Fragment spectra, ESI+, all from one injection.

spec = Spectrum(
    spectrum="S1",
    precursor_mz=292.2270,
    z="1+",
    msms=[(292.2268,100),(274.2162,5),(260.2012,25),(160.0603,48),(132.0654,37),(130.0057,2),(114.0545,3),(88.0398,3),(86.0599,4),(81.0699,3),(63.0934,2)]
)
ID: Ion formula C18H30NO2+; adduct and structure open. A better scan would help confirm this. RT = 4.5 min

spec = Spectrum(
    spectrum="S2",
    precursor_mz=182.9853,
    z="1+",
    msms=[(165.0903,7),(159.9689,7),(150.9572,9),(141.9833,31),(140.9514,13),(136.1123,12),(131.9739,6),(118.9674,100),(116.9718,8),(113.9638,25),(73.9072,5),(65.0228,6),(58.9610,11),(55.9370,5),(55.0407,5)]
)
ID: Reads as inorganic or metal-containing ion. Confidence 0.80. RT = 4.5 min

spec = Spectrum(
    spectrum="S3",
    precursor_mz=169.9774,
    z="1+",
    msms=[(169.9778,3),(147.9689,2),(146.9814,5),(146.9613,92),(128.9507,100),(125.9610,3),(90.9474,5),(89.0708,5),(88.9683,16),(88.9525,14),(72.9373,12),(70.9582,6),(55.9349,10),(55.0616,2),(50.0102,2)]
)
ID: Reads as inorganic or metal-containing ion. Confidence 0.80. RT = 4.5 min

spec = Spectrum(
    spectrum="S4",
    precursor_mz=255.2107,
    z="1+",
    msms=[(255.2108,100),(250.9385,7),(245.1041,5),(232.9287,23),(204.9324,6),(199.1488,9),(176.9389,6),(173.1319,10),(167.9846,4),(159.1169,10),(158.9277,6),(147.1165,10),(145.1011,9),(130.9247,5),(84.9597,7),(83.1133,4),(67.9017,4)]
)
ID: Tentative composition C19H27+. A better scan would help confirm this. RT = 4.5 min

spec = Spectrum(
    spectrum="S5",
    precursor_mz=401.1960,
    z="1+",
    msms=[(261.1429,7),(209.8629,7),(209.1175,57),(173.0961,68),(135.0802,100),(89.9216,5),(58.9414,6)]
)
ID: Ion C23H29O6+, likely [M+H]+ of C23H28O6; structure open. Likely class: Benzene and substituted derivatives. Confidence 0.79. RT = 4.6 min.
Assigned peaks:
m/z 135.0802 C9H11O+
m/z 173.0961 C12H13O+
m/z 209.1175 C12H17O3+ (C11H12O3 lost)

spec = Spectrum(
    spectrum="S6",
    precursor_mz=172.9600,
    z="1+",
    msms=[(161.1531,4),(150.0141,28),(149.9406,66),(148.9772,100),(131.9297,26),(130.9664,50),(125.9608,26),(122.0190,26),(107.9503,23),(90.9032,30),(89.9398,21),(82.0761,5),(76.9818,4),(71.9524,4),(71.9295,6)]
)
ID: Reads as inorganic or metal-containing ion. Confidence 0.80. RT = 4.6 min

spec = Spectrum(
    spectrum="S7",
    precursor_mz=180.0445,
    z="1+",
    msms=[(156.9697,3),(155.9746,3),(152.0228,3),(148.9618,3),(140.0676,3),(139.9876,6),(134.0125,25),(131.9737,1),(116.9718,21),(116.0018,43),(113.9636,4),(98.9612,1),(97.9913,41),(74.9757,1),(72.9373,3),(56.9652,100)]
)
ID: Likely calcium adduct ion: CaC6H10N3O+. Confidence 0.94. RT = 4.6 min

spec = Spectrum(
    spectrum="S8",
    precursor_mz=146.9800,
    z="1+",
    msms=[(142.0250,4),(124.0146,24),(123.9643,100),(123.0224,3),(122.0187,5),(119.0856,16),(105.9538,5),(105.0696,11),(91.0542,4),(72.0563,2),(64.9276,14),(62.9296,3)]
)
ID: Reads as inorganic or metal-containing ion. A better scan would help confirm this. Confidence 0.77. RT = 4.6 min

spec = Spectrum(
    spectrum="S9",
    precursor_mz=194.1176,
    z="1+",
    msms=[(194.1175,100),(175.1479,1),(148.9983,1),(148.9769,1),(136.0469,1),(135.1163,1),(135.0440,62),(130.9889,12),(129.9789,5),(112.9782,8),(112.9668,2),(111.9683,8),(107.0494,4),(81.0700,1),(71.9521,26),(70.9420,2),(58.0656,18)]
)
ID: Ion C11H16NO2+, likely [M]+ of C11H16NO2; structure open. Confidence 0.81. RT = 4.6 min.
Structure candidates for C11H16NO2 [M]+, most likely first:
48% (4-carboxyphenyl)methyl-trimethylazanium, C[N+](C)(C)Cc1ccc(C(=O)O)cc1
3% (3-carboxyphenyl)methyl-trimethylazanium, C[N+](C)(C)Cc1cccc(C(=O)O)c1
49% not listed
Assigned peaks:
m/z 58.0656 C3H8N+ (C8H8O2 lost)
m/z 107.0494 C7H7O+ (C4H9NO lost)
m/z 135.0440 C8H7O2+ (C3H9N lost)
m/z 194.1175 C11H16NO2+ (precursor)

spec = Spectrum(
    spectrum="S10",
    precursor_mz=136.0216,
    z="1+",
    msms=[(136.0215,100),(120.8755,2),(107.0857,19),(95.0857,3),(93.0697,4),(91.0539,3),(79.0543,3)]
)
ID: Not annotated. RT = 4.6 min

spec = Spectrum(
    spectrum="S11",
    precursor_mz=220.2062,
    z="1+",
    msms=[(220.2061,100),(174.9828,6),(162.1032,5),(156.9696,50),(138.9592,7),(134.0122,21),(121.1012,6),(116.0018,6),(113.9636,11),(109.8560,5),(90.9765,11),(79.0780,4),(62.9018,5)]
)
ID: Reads as inorganic or metal-containing ion. A better scan would help confirm this. Confidence 0.78. RT = 4.7 min

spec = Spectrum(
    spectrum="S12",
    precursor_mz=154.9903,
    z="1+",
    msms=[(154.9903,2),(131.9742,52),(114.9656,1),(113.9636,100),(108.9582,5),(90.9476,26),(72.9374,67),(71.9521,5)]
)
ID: Reads as inorganic or metal-containing ion. Confidence 0.80. RT = 4.7 min

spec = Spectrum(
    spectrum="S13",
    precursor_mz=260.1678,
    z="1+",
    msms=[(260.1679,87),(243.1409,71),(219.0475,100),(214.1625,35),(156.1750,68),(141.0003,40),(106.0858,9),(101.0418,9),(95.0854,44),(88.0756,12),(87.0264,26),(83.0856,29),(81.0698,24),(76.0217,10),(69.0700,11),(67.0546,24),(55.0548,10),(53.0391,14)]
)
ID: Ion formula C13H26NO2S+; adduct and structure open. Likely class: Carboxylic acids and derivatives. Confidence 1.00. RT = 4.8 min.
Assigned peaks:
m/z 53.0391 C4H5+
m/z 55.0548 C4H7+
m/z 67.0546 C5H7+ (C8H19NO2S lost)
m/z 69.0700 C5H9+ (C8H17NO2S lost)
m/z 76.0217 C2H6NS+ (C11H20O2 lost)
m/z 81.0698 C6H9+ (C7H17NO2S lost)
m/z 83.0856 C6H11+ (C7H15NO2S lost)
m/z 87.0264 C4H7S+ (C9H19NO2 lost)
m/z 88.0756 C4H10NO+ (C9H16OS lost)
m/z 95.0854 C7H11+ (C6H15NO2S lost)
m/z 101.0418 C5H9S+ (C8H17NO2 lost)
m/z 106.0858 C4H12NO2+ (C9H14S lost)
m/z 156.1750 C10H22N+ (C3H4O2S lost)
m/z 214.1625 C12H24NS+ (CH2O2 lost)
m/z 243.1409 C13H23O2S+ (NH3 lost)
m/z 260.1679 C13H26NO2S+ (precursor)

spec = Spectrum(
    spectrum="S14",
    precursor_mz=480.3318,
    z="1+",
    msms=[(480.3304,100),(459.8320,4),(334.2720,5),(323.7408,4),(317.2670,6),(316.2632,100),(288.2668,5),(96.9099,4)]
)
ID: Ion formula C27H46NO6+; adduct and structure open. A better scan would help confirm this. Confidence 0.91. RT = 4.8 min.
Assigned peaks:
m/z 316.2632 C21H34NO+ (C6H12O5 lost)
m/z 480.3304 C27H46NO6+ (precursor)

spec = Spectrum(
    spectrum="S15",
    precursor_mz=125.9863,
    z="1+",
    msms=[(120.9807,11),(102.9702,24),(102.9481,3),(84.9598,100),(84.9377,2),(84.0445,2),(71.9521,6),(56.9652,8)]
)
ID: Likely calcium adduct ion: CaC3H4NO2+. Confidence 0.65. RT = 4.8 min

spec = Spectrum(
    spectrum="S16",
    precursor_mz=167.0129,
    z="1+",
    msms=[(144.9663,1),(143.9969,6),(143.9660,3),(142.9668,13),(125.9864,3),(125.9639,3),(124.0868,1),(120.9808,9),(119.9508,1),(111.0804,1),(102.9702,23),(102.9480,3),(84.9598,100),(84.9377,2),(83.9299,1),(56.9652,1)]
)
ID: Reads as inorganic or metal-containing ion. Confidence 0.80. RT = 4.8 min

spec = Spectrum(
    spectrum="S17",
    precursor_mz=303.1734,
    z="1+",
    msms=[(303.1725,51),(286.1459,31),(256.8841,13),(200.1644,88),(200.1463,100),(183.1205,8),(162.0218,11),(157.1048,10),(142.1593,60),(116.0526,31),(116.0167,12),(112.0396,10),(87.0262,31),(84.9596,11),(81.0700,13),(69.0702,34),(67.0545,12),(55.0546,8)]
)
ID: Likely 2-[(2-octyl-1,3-thiazolidine-4-carbonyl)amino]acetic acid, CCCCCCCCC1NC(C(=O)NCC(=O)O)CS1 or a close isomer (C14H26N2O3S, [M+H]+). Likely class: Carboxylic acids and derivatives. Confidence 0.72. RT = 4.8 min.
Structure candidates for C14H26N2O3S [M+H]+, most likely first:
72% 2-[(2-octyl-1,3-thiazolidine-4-carbonyl)amino]acetic acid, CCCCCCCCC1NC(C(=O)NCC(=O)O)CS1
28% not listed
Assigned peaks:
m/z 55.0546 C4H7+
m/z 67.0545 C5H7+
m/z 69.0702 C5H9+
m/z 81.0700 C6H9+
m/z 87.0262 C4H7S+
m/z 112.0396 C5H6NO2+ (C9H21NOS lost)
m/z 116.0167 C4H6NOS+ (C10H21NO2 lost)
m/z 116.0526 C5H10NS+ (C9H17NO3 lost)
m/z 142.1593 C9H20N+ (C5H7NO3S lost)
m/z 157.1048 C9H17S+ (C5H10N2O3 lost)
m/z 162.0218 C5H8NO3S+ (C9H19N lost)
m/z 183.1205 C11H19S+ (C3H8N2O3 lost)
m/z 200.1463 C11H22NS+ (C3H5NO3 lost)
m/z 200.1644 C11H22NO2+ (C3H5NOS lost)
m/z 303.1725 C14H27N2O3S+ (precursor)

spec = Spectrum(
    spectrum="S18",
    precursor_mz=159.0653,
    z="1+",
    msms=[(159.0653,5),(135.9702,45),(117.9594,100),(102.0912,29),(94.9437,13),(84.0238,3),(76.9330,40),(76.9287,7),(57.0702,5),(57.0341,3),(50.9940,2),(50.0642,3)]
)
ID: Reads as inorganic or metal-containing ion. Confidence 0.80. RT = 4.8 min

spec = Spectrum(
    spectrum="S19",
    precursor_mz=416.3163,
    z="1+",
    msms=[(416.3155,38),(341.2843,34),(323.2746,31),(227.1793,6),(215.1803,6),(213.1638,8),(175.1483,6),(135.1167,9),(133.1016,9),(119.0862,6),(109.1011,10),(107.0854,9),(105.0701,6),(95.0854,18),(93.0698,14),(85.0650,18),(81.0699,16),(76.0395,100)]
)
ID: [M+H-H2O]+ of C26H43NO4, probably Glycolithocholic acid, CC(CCC(=O)NCC(=O)O)C1CCC2C3CCC4CC(O)CCC4(C)C3CCC12C. Likely class: Steroids and steroid derivatives. Confidence 0.81. RT = 4.8 min.
Structure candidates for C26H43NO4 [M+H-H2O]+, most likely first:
81% Glycolithocholic acid, CC(CCC(=O)NCC(=O)O)C1CCC2C3CCC4CC(O)CCC4(C)C3CCC12C
19% not listed
Assigned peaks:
m/z 76.0395 C2H6NO2+
m/z 81.0699 C6H9+
m/z 85.0650 C5H9O+
m/z 93.0698 C7H9+
m/z 95.0854 C7H11+
m/z 105.0701 C8H9+
m/z 107.0854 C8H11+
m/z 109.1011 C8H13+
m/z 119.0862 C9H11+
m/z 133.1016 C10H13+
m/z 135.1167 C10H15+
m/z 175.1483 C13H19+
m/z 213.1638 C16H21+
m/z 215.1803 C16H23+
m/z 227.1793 C17H23+ (C9H19NO3 lost)
m/z 341.2843 C24H37O+ (C2H5NO2 lost)
m/z 416.3155 C26H42NO3+ (precursor)

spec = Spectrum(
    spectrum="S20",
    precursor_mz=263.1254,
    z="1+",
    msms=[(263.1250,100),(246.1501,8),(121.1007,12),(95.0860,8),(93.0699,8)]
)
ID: Tentatively diethyldiallylmalonate, C=CCC(CC=C)(C(=O)OCC)C(=O)OCC (C13H20O4, [M+Na]+). Confidence 0.58. RT = 4.8 min.
Structure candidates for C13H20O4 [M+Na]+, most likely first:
58% diethyldiallylmalonate, C=CCC(CC=C)(C(=O)OCC)C(=O)OCC
42% not listed
Assigned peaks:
m/z 93.0699 C7H9+ (C6H11NaO4 lost)
m/z 95.0860 C7H11+ (C6H9NaO4 lost)
m/z 121.1007 C9H13+ (C4H7NaO4 lost)
m/z 263.1250 C13H20NaO4+ (precursor)

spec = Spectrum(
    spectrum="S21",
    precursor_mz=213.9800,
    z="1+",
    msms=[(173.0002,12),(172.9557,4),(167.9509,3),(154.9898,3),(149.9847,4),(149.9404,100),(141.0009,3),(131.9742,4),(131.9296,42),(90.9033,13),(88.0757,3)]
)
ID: Reads as inorganic or metal-containing ion. Confidence 0.80. RT = 4.9 min

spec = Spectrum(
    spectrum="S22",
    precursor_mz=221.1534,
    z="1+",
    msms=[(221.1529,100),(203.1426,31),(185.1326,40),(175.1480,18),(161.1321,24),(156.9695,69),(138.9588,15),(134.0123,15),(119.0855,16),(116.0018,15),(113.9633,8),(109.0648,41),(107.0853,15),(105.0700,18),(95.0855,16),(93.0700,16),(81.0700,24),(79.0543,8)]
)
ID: Ion formula C14H21O2+; adduct and structure open. Confidence 0.99. RT = 4.9 min.
Structure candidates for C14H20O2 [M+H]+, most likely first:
6% CC1=CC2OC3CCC(C)(C2CC1)C31CO1
3% O=C1C2CC3CCCCC3(O2)C12CCCC2
3% tricyclo[6.6.0.01,5]tetradecane-6,14-dione, O=C1CC2CCCCCC(=O)C23CCCC13
88% not listed
Assigned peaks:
m/z 79.0543 C6H7+ (C8H14O2 lost)
m/z 81.0700 C6H9+ (C8H12O2 lost)
m/z 93.0700 C7H9+ (C7H12O2 lost)
m/z 95.0855 C7H11+ (C7H10O2 lost)
m/z 105.0700 C8H9+ (C6H12O2 lost)
m/z 107.0853 C8H11+ (C6H10O2 lost)
m/z 109.0648 C7H9O+ (C7H12O lost)
m/z 119.0855 C9H11+ (C5H10O2 lost)
m/z 161.1321 C12H17+ (C2H4O2 lost)
m/z 175.1480 C13H19+ (CH2O2 lost)
m/z 185.1326 C14H17+ (2 H2O lost)
m/z 203.1426 C14H19O+ (H2O lost)
m/z 221.1529 C14H21O2+ (precursor)

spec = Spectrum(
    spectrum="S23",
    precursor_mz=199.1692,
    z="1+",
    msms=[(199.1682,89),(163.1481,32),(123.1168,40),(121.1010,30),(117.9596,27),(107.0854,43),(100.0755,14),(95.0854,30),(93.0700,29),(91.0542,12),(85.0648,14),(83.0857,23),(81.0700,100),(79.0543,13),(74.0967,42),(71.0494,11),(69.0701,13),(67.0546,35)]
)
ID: Ion C12H23O2+, likely [M+H]+ of C12H22O2; structure open. Confidence 0.88. RT = 4.9 min.
Assigned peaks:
m/z 67.0546 C5H7+ (C7H16O2 lost)
m/z 69.0701 C5H9+ (C7H14O2 lost)
m/z 71.0494 C4H7O+ (C8H16O lost)
m/z 79.0543 C6H7+ (C6H16O2 lost)
m/z 81.0700 C6H9+ (C6H14O2 lost)
m/z 83.0857 C6H11+ (C6H12O2 lost)
m/z 85.0648 C5H9O+ (C7H14O lost)
m/z 91.0542 C7H7+ (C5H16O2 lost)
m/z 93.0700 C7H9+ (C5H14O2 lost)
m/z 95.0854 C7H11+ (C5H12O2 lost)
m/z 107.0854 C8H11+ (C4H12O2 lost)
m/z 121.1010 C9H13+ (C3H10O2 lost)
m/z 123.1168 C9H15+ (C3H8O2 lost)
m/z 163.1481 C12H19+ (2 H2O lost)
m/z 199.1682 C12H23O2+ (precursor)

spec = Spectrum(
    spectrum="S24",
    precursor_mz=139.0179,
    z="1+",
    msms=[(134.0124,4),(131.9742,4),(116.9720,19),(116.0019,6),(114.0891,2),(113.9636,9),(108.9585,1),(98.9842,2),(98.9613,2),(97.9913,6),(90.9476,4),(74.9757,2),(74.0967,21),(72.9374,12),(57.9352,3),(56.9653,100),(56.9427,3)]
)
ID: Reads as inorganic or metal-containing ion. Confidence 0.80. RT = 4.9 min

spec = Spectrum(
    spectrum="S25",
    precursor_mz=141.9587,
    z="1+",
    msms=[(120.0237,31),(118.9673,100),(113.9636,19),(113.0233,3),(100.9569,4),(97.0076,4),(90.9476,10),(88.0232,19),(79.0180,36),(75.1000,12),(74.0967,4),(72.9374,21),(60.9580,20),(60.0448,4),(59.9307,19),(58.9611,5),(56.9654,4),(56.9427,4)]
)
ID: Reads as inorganic or metal-containing ion. Confidence 0.80. RT = 4.9 min

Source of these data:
Organism: Homo sapiens
Mass spectrometer: Q Exactive
Material: blood plasma
Extract: methanol-water (4:1)
Clinical group: sleep deprivation
Time: Visit1
Sampling clock time: 11:15
Method: C18 positive mode Q Exactive
Data set: ONR Primary - Human-Plasma
Tags: GNPS, metabolomics, sleep, humans
